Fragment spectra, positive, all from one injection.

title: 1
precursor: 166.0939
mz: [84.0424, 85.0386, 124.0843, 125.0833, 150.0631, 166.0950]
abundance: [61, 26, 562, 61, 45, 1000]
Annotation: Tentative composition C6H13N3NaO+. This scan alone may not settle the call. Retention time: 496 s.

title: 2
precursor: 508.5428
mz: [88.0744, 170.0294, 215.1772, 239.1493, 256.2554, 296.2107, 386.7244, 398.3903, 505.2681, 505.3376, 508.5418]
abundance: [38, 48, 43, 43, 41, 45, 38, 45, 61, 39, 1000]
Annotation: Tentative composition C34H70NO+. This scan alone may not settle the call. Retention time: 515 s.

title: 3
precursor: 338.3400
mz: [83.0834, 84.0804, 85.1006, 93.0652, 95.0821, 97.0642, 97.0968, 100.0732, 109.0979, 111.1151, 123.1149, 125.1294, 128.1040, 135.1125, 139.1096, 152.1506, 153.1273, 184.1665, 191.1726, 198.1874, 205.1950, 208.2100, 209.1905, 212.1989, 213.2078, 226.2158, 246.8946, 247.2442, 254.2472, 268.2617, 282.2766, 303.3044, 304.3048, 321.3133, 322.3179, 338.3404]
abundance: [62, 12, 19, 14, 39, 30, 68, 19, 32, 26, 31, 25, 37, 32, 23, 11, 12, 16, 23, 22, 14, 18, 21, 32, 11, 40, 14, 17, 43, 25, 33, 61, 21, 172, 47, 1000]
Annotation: Precursor loses NH3 to 321.3133, C4H8 to 282.2766. Main product ions: 321.3133 C22H41O+, 303.3044 C22H39+, 254.2472 C16H32NO+, 226.2158 C14H28NO+. Probably FA 22:1 amide, C22H43NO, as [M+H]+. Retention time: 504 s.

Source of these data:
Mass spectrometer: maXis
Study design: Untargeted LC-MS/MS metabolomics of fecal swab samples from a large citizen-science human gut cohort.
Run type: blank
Data set: AmericanGut3K dataset
Keywords: Fecal
